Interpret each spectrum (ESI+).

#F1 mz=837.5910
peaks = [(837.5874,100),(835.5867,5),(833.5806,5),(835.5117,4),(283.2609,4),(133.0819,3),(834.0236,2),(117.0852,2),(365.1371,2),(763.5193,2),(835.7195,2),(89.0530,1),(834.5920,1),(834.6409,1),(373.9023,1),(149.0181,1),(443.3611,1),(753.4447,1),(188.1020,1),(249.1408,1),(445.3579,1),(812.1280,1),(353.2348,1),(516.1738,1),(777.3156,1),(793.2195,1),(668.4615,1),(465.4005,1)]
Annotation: Tentative composition C42H86NaO14+. Another ion of the same compound would help confirm this. tR 335 s.

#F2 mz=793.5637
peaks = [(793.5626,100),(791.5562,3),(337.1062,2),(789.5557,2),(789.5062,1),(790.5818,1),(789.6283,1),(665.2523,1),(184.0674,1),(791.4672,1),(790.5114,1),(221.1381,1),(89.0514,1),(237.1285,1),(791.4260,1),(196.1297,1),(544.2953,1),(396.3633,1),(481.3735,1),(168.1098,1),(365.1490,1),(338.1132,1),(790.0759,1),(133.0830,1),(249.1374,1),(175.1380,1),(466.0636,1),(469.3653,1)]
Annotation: Tentative composition C44H83NaO8P+. Another ion of the same compound would help confirm this. tR 335 s.

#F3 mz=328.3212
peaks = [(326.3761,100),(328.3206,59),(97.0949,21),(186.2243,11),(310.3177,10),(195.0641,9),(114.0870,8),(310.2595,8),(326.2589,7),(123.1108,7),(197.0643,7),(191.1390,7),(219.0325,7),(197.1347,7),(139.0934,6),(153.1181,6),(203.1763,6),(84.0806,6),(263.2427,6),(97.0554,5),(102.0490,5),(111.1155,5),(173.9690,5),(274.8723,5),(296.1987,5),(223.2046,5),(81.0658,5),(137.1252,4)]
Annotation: Tentative composition C20H42NO2+. A better scan would help confirm this. Much of the strong signal is not assigned to this ion. tR 336 s.

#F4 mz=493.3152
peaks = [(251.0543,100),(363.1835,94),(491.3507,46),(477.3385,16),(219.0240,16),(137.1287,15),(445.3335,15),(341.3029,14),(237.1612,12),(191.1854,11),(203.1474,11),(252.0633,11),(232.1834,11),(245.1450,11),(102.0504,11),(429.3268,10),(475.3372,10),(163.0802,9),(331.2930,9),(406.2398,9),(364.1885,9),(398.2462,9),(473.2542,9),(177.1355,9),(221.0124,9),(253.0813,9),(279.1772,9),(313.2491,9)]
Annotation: [M+H]+ of C28H44O7; best candidate, uncertain: Sinapic acid, CCCCC(CC)COC(=O)C(=Cc1cc(OC)c(O)c(OC)c1)C(=O)OCC(CC)CCCC. tR 336 s.

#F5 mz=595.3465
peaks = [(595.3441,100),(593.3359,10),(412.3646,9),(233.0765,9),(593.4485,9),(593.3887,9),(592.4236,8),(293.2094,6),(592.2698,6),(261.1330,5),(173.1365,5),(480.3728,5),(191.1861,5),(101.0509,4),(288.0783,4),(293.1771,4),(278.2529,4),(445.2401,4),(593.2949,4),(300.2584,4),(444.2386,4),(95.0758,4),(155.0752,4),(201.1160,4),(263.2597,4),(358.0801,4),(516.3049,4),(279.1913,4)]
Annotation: Tentative composition C30H52NaO10+. Another ion of the same compound would help confirm this. tR 336 s.

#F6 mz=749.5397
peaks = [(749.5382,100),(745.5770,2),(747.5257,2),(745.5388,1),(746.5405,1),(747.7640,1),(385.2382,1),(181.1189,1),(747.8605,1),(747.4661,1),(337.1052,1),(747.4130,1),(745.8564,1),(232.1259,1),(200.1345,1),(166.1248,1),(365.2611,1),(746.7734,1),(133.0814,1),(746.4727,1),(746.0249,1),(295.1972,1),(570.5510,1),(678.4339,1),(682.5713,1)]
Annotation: Tentative composition C38H78NaO12+. Another ion of the same compound would help confirm this. tR 337 s.

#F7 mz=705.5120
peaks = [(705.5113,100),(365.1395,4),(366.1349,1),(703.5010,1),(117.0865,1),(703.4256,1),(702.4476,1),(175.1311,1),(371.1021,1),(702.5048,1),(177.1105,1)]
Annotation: Tentative composition C36H74NaO11+. Another ion of the same compound would help confirm this. tR 337 s.

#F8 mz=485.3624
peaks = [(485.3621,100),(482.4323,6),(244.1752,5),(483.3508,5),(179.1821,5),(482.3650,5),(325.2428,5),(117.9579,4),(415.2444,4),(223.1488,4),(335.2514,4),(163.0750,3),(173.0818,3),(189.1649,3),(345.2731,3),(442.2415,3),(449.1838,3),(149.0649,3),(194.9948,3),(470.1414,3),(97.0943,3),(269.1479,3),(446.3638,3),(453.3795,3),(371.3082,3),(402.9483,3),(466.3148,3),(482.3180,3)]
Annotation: Tentative composition C29H50NaO4+. Another ion of the same compound would help confirm this. tR 337 s.

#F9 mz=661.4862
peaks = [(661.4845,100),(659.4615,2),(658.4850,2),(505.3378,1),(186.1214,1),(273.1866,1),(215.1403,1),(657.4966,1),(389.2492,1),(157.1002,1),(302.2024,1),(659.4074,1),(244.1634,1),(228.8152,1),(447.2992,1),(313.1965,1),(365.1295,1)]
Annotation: Tentative composition C34H70NaO10+. Another ion of the same compound would help confirm this. tR 338 s.

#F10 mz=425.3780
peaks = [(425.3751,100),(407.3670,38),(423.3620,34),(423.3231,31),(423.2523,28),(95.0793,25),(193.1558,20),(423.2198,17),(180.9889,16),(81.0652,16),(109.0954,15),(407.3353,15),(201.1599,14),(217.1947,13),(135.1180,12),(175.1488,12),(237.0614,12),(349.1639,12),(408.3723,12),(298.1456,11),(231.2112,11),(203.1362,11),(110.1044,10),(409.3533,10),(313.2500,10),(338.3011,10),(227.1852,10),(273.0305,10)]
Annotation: Tentative composition C30H49O+. tR 338 s.

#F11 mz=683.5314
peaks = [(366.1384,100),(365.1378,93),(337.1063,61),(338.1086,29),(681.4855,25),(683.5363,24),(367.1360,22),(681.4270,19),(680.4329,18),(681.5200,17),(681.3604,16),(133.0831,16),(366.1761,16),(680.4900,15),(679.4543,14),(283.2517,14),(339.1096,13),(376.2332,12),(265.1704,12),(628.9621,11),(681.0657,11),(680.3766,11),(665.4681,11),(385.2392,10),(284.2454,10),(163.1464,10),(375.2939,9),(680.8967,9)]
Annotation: Tentative composition C36H75O11+. A better scan would help confirm this. tR 338 s.

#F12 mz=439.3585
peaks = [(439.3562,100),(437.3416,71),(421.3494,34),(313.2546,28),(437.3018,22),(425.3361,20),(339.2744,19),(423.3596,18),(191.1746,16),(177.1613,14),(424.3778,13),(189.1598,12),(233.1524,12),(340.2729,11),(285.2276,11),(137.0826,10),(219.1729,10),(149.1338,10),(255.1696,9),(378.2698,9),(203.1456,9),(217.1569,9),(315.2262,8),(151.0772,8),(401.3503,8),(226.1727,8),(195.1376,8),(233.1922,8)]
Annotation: Tentative composition C30H47O2+. tR 338 s.

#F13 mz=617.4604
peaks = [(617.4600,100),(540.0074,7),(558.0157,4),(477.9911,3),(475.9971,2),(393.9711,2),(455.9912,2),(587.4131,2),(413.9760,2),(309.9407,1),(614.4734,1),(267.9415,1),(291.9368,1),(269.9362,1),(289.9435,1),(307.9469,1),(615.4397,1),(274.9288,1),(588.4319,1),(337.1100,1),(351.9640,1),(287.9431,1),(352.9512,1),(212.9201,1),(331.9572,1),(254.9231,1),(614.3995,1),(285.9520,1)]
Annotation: Tentative composition C32H66NaO9+. Another ion of the same compound would help confirm this. tR 339 s.

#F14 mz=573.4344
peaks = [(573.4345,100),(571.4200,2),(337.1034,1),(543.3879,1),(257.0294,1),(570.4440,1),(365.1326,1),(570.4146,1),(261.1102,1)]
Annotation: Ion formula C30H62NaO8+; adduct and structure open. Another ion of the same compound would help confirm this. tR 340 s.

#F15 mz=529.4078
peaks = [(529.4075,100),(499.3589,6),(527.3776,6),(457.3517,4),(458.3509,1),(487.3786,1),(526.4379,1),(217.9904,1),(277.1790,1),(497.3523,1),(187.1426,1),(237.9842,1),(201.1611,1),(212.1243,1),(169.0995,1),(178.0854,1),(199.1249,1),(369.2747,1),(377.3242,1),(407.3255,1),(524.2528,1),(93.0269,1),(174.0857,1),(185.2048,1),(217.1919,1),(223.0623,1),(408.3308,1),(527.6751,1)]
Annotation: Ion formula C28H58NaO7+; adduct and structure open. Another ion of the same compound would help confirm this. tR 341 s.

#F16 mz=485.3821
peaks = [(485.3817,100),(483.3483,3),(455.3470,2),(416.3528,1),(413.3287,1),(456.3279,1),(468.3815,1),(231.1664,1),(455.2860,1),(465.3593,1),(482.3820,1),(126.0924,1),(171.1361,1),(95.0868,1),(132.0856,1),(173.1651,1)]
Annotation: Ion formula C26H54NaO6+; adduct and structure open. Another ion of the same compound would help confirm this. tR 342 s.

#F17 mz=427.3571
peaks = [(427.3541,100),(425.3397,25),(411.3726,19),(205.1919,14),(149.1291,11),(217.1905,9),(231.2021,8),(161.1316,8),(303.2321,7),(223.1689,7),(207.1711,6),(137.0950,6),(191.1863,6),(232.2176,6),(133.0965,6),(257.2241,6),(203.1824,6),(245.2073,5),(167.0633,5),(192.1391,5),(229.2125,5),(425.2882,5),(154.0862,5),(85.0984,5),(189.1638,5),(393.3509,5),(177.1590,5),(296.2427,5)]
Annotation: Tentative composition C29H47O2+. tR 342 s.

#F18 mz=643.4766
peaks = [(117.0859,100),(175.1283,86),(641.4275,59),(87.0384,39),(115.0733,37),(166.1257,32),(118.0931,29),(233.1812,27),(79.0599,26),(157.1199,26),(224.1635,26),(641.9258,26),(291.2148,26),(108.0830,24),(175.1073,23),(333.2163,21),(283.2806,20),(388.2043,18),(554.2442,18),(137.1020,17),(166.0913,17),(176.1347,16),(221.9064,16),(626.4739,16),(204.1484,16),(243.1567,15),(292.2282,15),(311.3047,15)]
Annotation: Tentative composition C36H67O9+. A better scan would help confirm this. Much of the strong signal is not assigned to this ion. tR 343 s.

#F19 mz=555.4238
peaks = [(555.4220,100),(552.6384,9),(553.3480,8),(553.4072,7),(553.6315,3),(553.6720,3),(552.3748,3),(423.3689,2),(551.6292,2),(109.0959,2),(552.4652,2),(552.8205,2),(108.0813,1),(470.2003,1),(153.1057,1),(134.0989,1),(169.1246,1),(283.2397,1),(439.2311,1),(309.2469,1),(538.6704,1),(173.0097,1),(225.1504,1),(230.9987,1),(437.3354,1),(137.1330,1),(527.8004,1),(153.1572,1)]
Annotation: Tentative composition C30H60NaO7+. Another ion of the same compound would help confirm this. tR 344 s.

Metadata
Source: Homo sapiens
Mass spectrometer: maXis
Clinical group: healthy
Material: skin
Study: DrugMetabolism
Tags: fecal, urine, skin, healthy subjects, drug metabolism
